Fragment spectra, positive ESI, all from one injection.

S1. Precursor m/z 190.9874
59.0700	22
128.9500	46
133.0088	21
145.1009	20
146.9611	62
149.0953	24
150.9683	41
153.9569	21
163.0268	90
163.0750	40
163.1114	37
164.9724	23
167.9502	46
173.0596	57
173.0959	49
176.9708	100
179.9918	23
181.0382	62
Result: Reads as inorganic or metal-containing ion. This scan alone may not settle the call. Observed at 0.8 min.

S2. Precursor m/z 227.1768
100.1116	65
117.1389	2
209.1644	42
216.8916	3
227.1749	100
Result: [M+H]+ of C12H22N2O2; best candidate, uncertain: 1,8-diazacyclotetradecane-2,7-dione, O=C1CCCCC(=O)NCCCCCCN1. Observed at 1.2 min.
Structure candidates for C12H22N2O2 [M+H]+, most likely first: 1,8-diazacyclotetradecane-2,7-dione, O=C1CCCCC(=O)NCCCCCCN1 (0.64); something else (0.36)
Peak assignments: 100.1116 = C6H14N+; 209.1644 = C12H21N2O+; 227.1749 = C12H23N2O2+ precursor

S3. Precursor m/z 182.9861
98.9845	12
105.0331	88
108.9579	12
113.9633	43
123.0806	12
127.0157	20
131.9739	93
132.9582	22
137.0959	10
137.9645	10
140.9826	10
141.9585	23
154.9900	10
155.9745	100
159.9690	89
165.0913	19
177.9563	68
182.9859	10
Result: Reads as inorganic or metal-containing ion. Observed at 1.7 min.

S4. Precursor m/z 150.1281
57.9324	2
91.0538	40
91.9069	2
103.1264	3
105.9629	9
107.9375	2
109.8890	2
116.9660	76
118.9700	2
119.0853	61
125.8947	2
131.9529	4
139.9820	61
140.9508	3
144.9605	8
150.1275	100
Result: Composition C10H16N+; not identified further. Observed at 2.3 min.

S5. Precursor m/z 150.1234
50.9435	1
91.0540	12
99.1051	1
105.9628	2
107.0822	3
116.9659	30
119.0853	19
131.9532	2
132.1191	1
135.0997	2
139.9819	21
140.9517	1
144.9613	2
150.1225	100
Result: Reads as inorganic or metal-containing ion. This scan alone may not settle the call. Observed at 2.8 min.

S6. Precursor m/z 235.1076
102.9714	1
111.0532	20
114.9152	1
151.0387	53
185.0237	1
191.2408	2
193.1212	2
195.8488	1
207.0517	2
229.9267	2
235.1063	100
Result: Ion C12H15N2O3+, likely [M+H]+ of C12H14N2O3; structure open. This scan alone may not settle the call. Observed at 4.5 min.
Peak assignments: 151.0387 = C8H7O3+; 235.1063 = C12H15N2O3+ precursor

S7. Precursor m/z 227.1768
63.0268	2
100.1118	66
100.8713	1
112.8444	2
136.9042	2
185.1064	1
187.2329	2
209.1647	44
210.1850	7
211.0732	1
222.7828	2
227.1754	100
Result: Tentative composition C12H23N2O2+. This scan alone may not settle the call. Observed at 4.6 min.
Structure candidates for C12H22N2O2 [M+H]+, most likely first: 1,8-diazacyclotetradecane-2,7-dione, O=C1CCCCC(=O)NCCCCCCN1 (0.15); something else (0.85)
Peak assignments: 100.1118 = C6H14N+; 209.1647 = C12H21N2O+; 227.1754 = C12H23N2O2+ precursor

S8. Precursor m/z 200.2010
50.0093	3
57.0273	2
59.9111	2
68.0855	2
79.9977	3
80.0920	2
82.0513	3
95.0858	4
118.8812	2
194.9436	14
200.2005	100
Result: Tentative composition C12H26NO+. Observed at 5.7 min.

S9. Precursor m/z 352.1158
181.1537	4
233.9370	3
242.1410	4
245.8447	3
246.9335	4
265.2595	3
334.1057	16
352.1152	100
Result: Tentative composition C18H19NNaO5+. Another ion of the same compound would help confirm this. Observed at 6.6 min.

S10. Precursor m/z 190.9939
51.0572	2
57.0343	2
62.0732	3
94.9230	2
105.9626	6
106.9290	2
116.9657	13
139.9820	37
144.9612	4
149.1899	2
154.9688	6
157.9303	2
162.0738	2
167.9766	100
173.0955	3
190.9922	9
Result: Reads as inorganic or metal-containing ion. Observed at 6.8 min.

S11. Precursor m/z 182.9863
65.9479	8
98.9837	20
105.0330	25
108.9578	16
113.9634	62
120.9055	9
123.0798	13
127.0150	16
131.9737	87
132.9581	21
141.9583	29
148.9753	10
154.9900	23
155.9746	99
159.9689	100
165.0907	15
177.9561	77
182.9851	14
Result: Reads as inorganic or metal-containing ion. Observed at 6.9 min.

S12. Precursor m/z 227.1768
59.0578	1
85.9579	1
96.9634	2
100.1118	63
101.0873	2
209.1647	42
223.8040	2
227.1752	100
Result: Ion C12H23N2O2+, likely [M+H]+ of C12H22N2O2; structure open. Observed at 7.4 min.
Peak assignments: 100.1118 = C6H14N+; 209.1647 = C12H21N2O+; 227.1752 = C12H23N2O2+ precursor

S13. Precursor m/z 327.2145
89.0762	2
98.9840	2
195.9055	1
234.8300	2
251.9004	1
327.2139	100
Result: Tentative composition C18H31O5+. This scan alone may not settle the call. Observed at 7.7 min.

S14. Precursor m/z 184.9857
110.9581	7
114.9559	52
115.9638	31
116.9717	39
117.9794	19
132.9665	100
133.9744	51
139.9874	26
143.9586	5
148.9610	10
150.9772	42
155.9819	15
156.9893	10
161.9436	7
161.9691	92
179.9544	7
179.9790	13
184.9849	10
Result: Reads as inorganic or metal-containing ion. Observed at 8.1 min.

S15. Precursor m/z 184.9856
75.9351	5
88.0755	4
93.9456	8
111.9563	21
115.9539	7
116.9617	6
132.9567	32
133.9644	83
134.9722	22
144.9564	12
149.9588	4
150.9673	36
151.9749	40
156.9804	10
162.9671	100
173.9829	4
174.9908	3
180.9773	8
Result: Reads as inorganic or metal-containing ion. Observed at 8.6 min.

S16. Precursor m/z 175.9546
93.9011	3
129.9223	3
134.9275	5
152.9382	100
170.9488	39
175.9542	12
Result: Reads as inorganic or metal-containing ion. Observed at 8.6 min.

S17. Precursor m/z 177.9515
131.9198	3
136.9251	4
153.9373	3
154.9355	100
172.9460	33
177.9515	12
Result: Reads as inorganic or metal-containing ion. Observed at 8.8 min.

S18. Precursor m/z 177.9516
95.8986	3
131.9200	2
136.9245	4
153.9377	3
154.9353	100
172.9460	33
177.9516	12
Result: Reads as inorganic or metal-containing ion. Observed at 9.2 min.

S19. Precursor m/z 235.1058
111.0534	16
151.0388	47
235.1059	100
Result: Tentative composition C12H15N2O3+. Observed at 9.5 min.
Peak assignments: 151.0388 = C8H7O3+; 235.1059 = C12H15N2O3+ precursor

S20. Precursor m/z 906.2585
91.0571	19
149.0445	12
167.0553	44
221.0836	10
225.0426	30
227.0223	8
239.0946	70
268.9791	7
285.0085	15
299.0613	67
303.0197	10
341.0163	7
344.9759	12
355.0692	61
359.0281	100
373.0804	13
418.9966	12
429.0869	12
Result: Reads as siloxane background ion. Observed at 11.2 min.

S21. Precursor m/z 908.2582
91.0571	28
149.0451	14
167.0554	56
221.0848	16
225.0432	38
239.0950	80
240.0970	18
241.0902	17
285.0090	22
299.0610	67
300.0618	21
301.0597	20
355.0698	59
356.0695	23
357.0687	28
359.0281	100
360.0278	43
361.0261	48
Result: Reads as siloxane background ion. Observed at 11.2 min.

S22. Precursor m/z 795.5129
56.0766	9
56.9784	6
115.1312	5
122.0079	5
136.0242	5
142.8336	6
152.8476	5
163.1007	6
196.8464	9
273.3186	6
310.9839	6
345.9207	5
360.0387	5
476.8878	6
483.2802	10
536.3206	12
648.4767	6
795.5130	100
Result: Tentative composition C42H74NaO12+. The selected precursor is its M+2 isotope peak. Observed at 11.4 min.

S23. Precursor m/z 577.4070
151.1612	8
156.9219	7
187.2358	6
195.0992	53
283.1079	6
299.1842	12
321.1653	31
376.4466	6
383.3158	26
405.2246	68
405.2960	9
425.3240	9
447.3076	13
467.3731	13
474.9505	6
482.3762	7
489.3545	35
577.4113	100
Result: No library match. Tentative formulas, best first: C32H58NaO7+ 0.20. Observed at 11.8 min.

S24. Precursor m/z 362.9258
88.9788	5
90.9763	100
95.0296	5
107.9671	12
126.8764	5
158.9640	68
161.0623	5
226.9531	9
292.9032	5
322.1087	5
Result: Reads as salt cluster ion (C5H5O10Na6+). Observed at 13.6 min.

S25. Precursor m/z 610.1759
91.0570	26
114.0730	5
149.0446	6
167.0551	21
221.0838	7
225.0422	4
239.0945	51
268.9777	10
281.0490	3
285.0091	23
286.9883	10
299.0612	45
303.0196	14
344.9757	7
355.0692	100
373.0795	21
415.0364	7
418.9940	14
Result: Reads as siloxane background ion. Observed at 13.6 min.

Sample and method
Mass spectrometer: LTQ Orbitrap Elite
Run details: run type: blank
Project: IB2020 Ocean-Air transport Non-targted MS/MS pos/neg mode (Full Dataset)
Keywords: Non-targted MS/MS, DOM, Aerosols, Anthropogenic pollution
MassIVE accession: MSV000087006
